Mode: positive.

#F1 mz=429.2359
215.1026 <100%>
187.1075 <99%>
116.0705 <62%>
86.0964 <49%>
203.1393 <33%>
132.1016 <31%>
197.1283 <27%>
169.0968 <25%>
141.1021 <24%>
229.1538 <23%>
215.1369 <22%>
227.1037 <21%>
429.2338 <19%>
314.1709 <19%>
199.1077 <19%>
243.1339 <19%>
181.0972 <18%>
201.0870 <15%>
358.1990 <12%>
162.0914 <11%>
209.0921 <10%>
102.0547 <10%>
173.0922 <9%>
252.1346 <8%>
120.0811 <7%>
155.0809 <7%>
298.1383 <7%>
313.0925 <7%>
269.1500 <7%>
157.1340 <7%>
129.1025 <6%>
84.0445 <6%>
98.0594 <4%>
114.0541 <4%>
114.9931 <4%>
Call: Small ions: 157.1340 C8H17N2O+, 129.1025 C6H13N2O+, 120.0811 C8H10N+, 116.0705 C5H10NO2+, 102.0547 C4H8NO2+, 86.0964 C5H12N+, 84.0445 C4H6NO+. Often a marker: 86.0964 (leucine or isoleucine immonium); isomers are possible. No formula scored well. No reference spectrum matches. RT = 2.2 min

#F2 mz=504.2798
213.1232 <100%> (C10H17N2O3+)
310.1760 <96%> (C15H24N3O4+)
504.2825 <54%> (C25H38N5O6+ (precursor))
126.0548 <38%> (C6H8NO2+)
98.0601 <35%> (C5H8NO+)
407.2281 <29%> (C20H31N4O5+)
195.1125 <26%> (C10H15N2O2+)
86.0965 <20%> (C5H12N+)
201.1231 <19%> (C9H17N2O3+)
116.0705 <16%> (C5H10NO2+)
159.0768 <13%> (C6H11N2O3+)
167.1179 <10%> (C9H15N2O+)
132.1019 <10%> (C6H14NO2+)
229.1185 <9%> (C10H17N2O4+)
258.1451 <9%> (C11H20N3O4+)
243.1335 <8%> (C11H19N2O4+)
197.1280 <8%> (C10H17N2O2+)
187.1074 <6%> (C8H15N2O3+)
131.0815 <5%> (C5H11N2O2+)
274.1032 <5%> (C10H16N3O6+)
143.1177 <5%> (C7H15N2O+)
387.1866 <5%>
84.0447 <4%> (C4H6NO+)
219.1357 <4%>
286.1399 <4%>
486.2558 <4%>
173.1281 <4%>
276.1548 <4%>
373.1711 <4%>
215.1032 <4%>
129.1018 <3%>
479.9945 <3%>
137.1073 <2%>
Call: [M+H]+ of C25H37N5O6; a weak lead is O=C(O)C1CCCN1C(=O)C1CCCN1C(=O)C1CCCN1C(=O)C1CCCN1C(=O)C1CCCN1 or something close to it. Confidence 0.52. RT = 2.2 min.
Candidates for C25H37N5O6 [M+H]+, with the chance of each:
O=C(O)C1CCCN1C(=O)C1CCCN1C(=O)C1CCCN1C(=O)C1CCCN1C(=O)C1CCCN1 42%
none of these 58%

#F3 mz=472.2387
101.0709 <100%> (C4H9N2O+)
323.1350 <83%> (C14H19N4O5+)
84.0444 <64%> (C4H6NO+)
197.1280 <47%> (C10H17N2O2+)
297.1200 <42%> (C12H17N4O5+)
195.0762 <38%> (C9H11N2O3+)
242.1502 <36%> (C11H20N3O3+)
86.0965 <35%> (C5H12N+)
341.1450 <32%> (C14H21N4O6+)
243.1344 <31%> (C11H19N2O4+)
129.0656 <27%> (C5H9N2O2+)
140.0707 <24%> (C7H10NO2+)
212.1036 <22%> (C9H14N3O3+)
167.0813 <18%> (C8H11N2O2+)
185.0921 <14%> (C8H13N2O3+)
408.1750 <14%> (C19H26N3O7+)
132.1017 <12%> (C6H14NO2+)
295.0903 <11%> (C11H13N5O5+•)
213.0868 <11%> (C9H13N2O4+)
365.1794 <9%>
169.0608 <8%> (C7H9N2O3+)
260.1594 <8%> (C11H22N3O4+)
415.1591 <7%>
150.0550 <6%> (C8H8NO2+)
194.0918 <6%> (C9H12N3O2+)
116.0707 <6%> (C5H10NO2+)
186.0870 <6%> (C7H12N3O3+)
326.1476 <6%>
280.0934 <6%> (C12H14N3O5+)
325.1379 <5%>
409.2124 <5%>
Call: Best ion formula, uncertain: C20H34N5O8+. Confidence 0.57. RT = 2.2 min

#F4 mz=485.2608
243.1339 <100%> (C11H19N2O4+)
197.1284 <75%> (C10H17N2O2+)
132.1019 <54%> (C6H14NO2+)
86.0965 <40%> (C5H12N+)
84.0445 <22%> (C4H6NO+)
225.1234 <8%> (C11H17N2O3+)
129.0658 <5%> (C5H9N2O2+)
141.0658 <5%> (C6H9N2O2+)
113.0709 <1%>
Call: Best ion formula, uncertain: C22H37N4O8+. Class: Carboxylic acids and derivatives. Confidence 0.90. RT = 2.3 min

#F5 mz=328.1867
118.0862 <100%> (C5H12NO2+)
183.1127 <76%> (C9H15N2O2+)
84.0445 <12%> (C4H6NO+)
211.1078 <8%> (C10H15N2O3+)
211.1436 <8%> (C11H19N2O2+)
126.0549 <7%> (C6H8NO2+)
98.0600 <7%> (C5H8NO+)
138.0913 <5%> (C8H12NO+)
155.1178 <5%> (C8H15N2O+)
169.1333 <3%>
116.0706 <2%>
328.1864 <2%> (C15H26N3O5+ (precursor))
217.1549 <2%>
197.0922 <1%>
86.0966 <1%>
Call: Ion C15H26N3O5+, likely [M+H]+ of C15H25N3O5; structure open. Confidence 0.88. RT = 2.3 min.
Candidates, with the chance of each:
CC(C)C(NC(=O)C(NC(=O)C1CCC(=O)N1)C(C)C)C(=O)O as [M+H]+ (in silico) 19%
Glu-Val-Val, CC(C)C(NC(=O)C(NC(=O)C(N)CCC(=O)O)C(C)C)C(=O)O as [M+H-H2O]+ 3%
none of these 78%

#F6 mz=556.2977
132.1018 <100%> (C6H14NO2+)
86.0965 <77%> (C5H12N+)
155.0814 <21%> (C7H11N2O2+)
314.1710 <12%> (C14H24N3O5+)
183.0762 <10%> (C8H11N2O3+)
296.1605 <4%> (C14H22N3O4+)
203.1392 <4%> (C9H19N2O3+)
268.1667 <4%>
84.0443 <3%>
243.1336 <2%>
197.1283 <2%>
Call: Best ion formula, uncertain: C25H42N5O9+. Confidence 0.51. RT = 2.3 min

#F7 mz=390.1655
390.1634 <100%> (C17H25N3NaO6+ (precursor))
293.1107 <61%> (C12H18N2NaO5+)
195.0763 <32%> (C9H11N2O3+)
167.0815 <29%> (C8H11N2O2+)
196.0578 <27%> (C7H11NNaO4+)
259.0746 <25%>
116.0705 <10%> (C5H10NO2+)
86.0965 <10%> (C5H12N+)
178.0497 <6%> (C9H8NO3+)
139.0866 <6%> (C7H11N2O+)
84.0445 <5%> (C4H6NO+)
280.1647 <4%>
326.1713 <3%> (C15H24N3O5+)
247.1069 <3%> (C13H15N2O3+)
132.1020 <3%> (C6H14NO2+)
231.0799 <2%>
148.0423 <2%>
349.0680 <2%>
128.0704 <2%>
136.0757 <2%>
275.1003 <2%>
176.0374 <2%>
89.0599 <2%>
362.1697 <1%>
215.1394 <1%>
321.0724 <1%>
339.0834 <1%>
331.0585 <1%>
114.0551 <1%>
155.0814 <1%>
344.1659 <1%>
279.1367 <1%>
372.1546 <1%>
Call: Ion C17H25N3NaO6+, likely [M+Na]+ of C17H25N3O6; structure open. Another ion of the same compound would help confirm this. Confidence 0.82. RT = 2.3 min

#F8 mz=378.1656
185.0919 <100%> (C8H13N2O3+)
263.1389 <61%> (C14H19N2O3+)
213.0869 <41%> (C9H13N2O4+)
120.0807 <37%> (C8H10N+)
378.1645 <22%> (C18H24N3O6+ (precursor))
301.1184 <22%> (C16H17N2O4+)
166.0862 <20%> (C9H12NO2+)
343.1291 <16%> (C18H19N2O5+)
167.0814 <15%> (C8H11N2O2+)
125.0709 <14%> (C6H9N2O+)
196.0602 <11%> (C9H10NO4+)
88.0393 <10%> (C3H6NO2+)
360.1543 <7%> (C18H22N3O5+)
116.0707 <4%> (C5H10NO2+)
227.1188 <4%>
255.1126 <2%>
168.0652 <2%>
235.1076 <2%>
195.0760 <2%>
86.0968 <2%>
171.0764 <2%>
81.0338 <2%>
217.1332 <1%>
151.0857 <1%>
146.0601 <1%>
Call: [M+H]+ of C18H23N3O6; a weak lead is Asp-Pro-Phe, NC(CC(=O)O)C(=O)N1CCCC1C(=O)NC(Cc1ccccc1)C(=O)O or something close to it. Class: Polypeptides. Confidence 0.54. RT = 2.3 min.
Candidates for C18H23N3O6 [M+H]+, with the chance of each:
Asp-Pro-Phe, NC(CC(=O)O)C(=O)N1CCCC1C(=O)NC(Cc1ccccc1)C(=O)O 54%
none of these 46%

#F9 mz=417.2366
86.0965 <100%> (C5H12N+)
201.1232 <81%> (C9H17N2O3+)
215.1025 <42%> (C9H15N2O4+)
187.1078 <41%> (C8H15N2O3+)
189.1236 <31%> (C8H17N2O3+)
229.1181 <28%> (C10H17N2O4+)
203.1391 <24%> (C9H19N2O3+)
282.1818 <20%> (C14H24N3O3+)
132.1017 <18%> (C6H14NO2+)
187.1432 <16%> (C9H19N2O2+)
310.1759 <14%> (C15H24N3O4+)
197.0926 <14%> (C9H13N2O3+)
118.0861 <13%> (C5H12NO2+)
143.1179 <12%> (C7H15N2O+)
215.1396 <9%> (C10H19N2O3+)
157.1341 <9%> (C8H17N2O+)
300.1563 <7%> (C13H22N3O5+)
319.1299 <7%>
286.1392 <6%> (C12H20N3O5+)
171.1125 <5%> (C8H15N2O2+)
156.1019 <5%> (C8H14NO2+)
247.1290 <5%> (C10H19N2O5+)
300.1908 <5%> (C14H26N3O4+)
183.1126 <4%> (C9H15N2O2+)
195.1121 <4%> (C10H15N2O2+)
84.0448 <4%> (C4H6NO+)
88.0394 <4%> (C3H6NO2+)
371.0510 <4%>
112.0753 <3%>
169.0969 <3%>
129.0658 <3%>
110.0594 <3%>
276.0843 <3%>
197.1276 <3%>
241.1548 <3%>
86.0603 <3%>
Call: Best ion formula, uncertain: C18H33N4O7+. The call may need more than this one scan. Confidence 0.54. RT = 2.3 min

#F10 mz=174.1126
86.0965 <100%> (C5H12N+)
132.1019 <34%> (C6H14NO2+)
128.1069 <27%> (C7H14NO+)
174.1138 <1%> (C8H16NO3+ (precursor))
156.1020 <1%>
Call: [M+H]+ of C8H15NO3; a weak lead is N-acetyl-l-leucine, CC(=O)NC(CC(C)C)C(=O)O or something close to it. Class: Carboxylic acids and derivatives. Confidence 0.63. RT = 2.3 min.
Candidates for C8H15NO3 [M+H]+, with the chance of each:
N-acetyl-l-leucine, CC(=O)NC(CC(C)C)C(=O)O 63%
N-Acetyl-allo-isoleucine, CCC(C)C(NC(C)=O)C(=O)O 6%
N-acetyl-d-norleucine, CCCCC(NC(C)=O)C(=O)O 6%
none of these 25%

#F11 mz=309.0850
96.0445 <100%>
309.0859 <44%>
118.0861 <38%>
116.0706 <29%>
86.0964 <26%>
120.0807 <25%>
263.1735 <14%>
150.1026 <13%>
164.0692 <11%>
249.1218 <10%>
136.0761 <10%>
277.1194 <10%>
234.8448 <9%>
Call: Small ions: 136.0761 C8H10NO+, 120.0807 C8H10N+, 118.0861 C5H12NO2+, 116.0706 C5H10NO2+, 86.0964 C5H12N+. Often a marker: 120.0807 (phenylalanine immonium), 86.0964 (leucine or isoleucine immonium); isomers are possible. Ranked ion formulas (unconfirmed): C15H12F3N2O2+ 0.30. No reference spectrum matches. RT = 2.3 min

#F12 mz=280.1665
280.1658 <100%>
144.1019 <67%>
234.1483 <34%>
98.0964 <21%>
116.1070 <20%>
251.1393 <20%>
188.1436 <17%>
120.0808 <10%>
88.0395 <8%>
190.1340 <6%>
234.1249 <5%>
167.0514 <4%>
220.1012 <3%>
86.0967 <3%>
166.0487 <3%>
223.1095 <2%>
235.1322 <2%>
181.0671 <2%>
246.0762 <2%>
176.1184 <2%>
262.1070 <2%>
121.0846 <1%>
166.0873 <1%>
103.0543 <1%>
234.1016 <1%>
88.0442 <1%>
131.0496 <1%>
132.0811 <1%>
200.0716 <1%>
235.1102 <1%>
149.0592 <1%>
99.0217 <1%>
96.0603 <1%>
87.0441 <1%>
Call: Small ions: 120.0808 C8H10N+, 98.0964 C6H12N+, 88.0395 C3H6NO2+. Ranked ion formulas (unconfirmed): C14H22N3O3+ 0.09. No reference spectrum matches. RT = 2.3 min

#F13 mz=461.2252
187.1076 <100%> (C8H15N2O3+)
247.1287 <40%> (C10H19N2O5+)
201.1234 <29%> (C9H17N2O3+)
215.1025 <27%> (C9H15N2O4+)
86.0965 <22%> (C5H12N+)
132.1017 <16%> (C6H14NO2+)
127.0864 <12%> (C6H11N2O+)
142.0863 <11%> (C7H12NO2+)
330.1286 <8%> (C13H20N3O7+)
229.1185 <6%> (C10H17N2O4+)
169.0973 <6%> (C8H13N2O2+)
212.0918 <5%> (C10H14NO4+)
88.0395 <5%> (C3H6NO2+)
141.1021 <4%> (C7H13N2O+)
166.0856 <4%> (C9H12NO2+)
183.1132 <3%>
170.0807 <3%>
215.1376 <3%>
102.0550 <3%>
152.0711 <3%>
408.0122 <3%>
397.2102 <2%>
293.1117 <2%>
105.9403 <2%>
84.0443 <2%>
Call: Best ion formula, uncertain: C19H33N4O9+. The call may need more than this one scan. Confidence 0.68. RT = 2.4 min

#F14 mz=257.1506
98.0600 <100%> (C5H8NO+)
144.1018 <72%> (C7H14NO2+)
126.0549 <57%> (C6H8NO2+)
211.1439 <50%> (C11H19N2O2+)
86.0964 <19%> (C5H12N+)
98.0964 <17%> (C6H12N+)
140.0702 <10%> (C7H10NO2+)
112.1120 <5%> (C7H14N+)
143.0816 <4%>
240.2322 <3%>
229.1544 <2%>
239.1385 <2%>
239.2480 <2%>
116.1070 <2%>
158.1176 <1%>
183.1486 <1%>
81.0700 <1%>
Call: Ion C12H21N2O4+, likely [M+H]+ of C12H20N2O4; structure open. Confidence 0.88. RT = 2.4 min.
Candidates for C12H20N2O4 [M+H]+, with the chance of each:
CCC(C)C(NC(=O)CN1CCCC1=O)C(=O)O 16%
CCC(C)C(NC(=O)C1CCCN1C=O)C(=O)O (in silico) 12%
none of these 72%

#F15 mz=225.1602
225.1598 <100%> (C12H21N2O2+ (precursor))
181.1699 <91%> (C11H21N2+)
96.0807 <20%> (C6H10N+)
84.0808 <5%> (C5H10N+)
111.0918 <5%> (C6H11N2+)
152.1433 <1%>
151.1232 <1%>
101.9499 <1%>
Call: Best ion formula, uncertain: C12H21N2O2+. Confidence 0.76. RT = 2.4 min

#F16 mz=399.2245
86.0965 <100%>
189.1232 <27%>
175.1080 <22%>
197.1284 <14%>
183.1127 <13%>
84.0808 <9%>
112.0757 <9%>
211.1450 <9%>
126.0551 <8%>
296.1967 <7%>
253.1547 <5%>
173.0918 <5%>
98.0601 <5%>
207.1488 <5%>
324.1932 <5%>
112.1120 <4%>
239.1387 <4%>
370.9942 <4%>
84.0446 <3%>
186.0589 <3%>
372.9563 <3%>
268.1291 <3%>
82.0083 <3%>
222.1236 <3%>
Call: Small ions: 173.0918 C7H13N2O3+, 86.0965 C5H12N+, 84.0808 C5H10N+. Often a marker: 86.0965 (leucine or isoleucine immonium); isomers are possible. No formula scored well. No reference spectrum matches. RT = 2.4 min

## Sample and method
Species: Tunicata
Instrument: Q Exactive
Preparation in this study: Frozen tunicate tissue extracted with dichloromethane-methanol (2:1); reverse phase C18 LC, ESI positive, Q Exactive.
Sample metadata: method: C18 reverse phase, ESI positive, Q Exactive; extract: dichloromethane-methanol (2:1); strain: Didemnum sp - Orange; material: tunicate tissue
Title: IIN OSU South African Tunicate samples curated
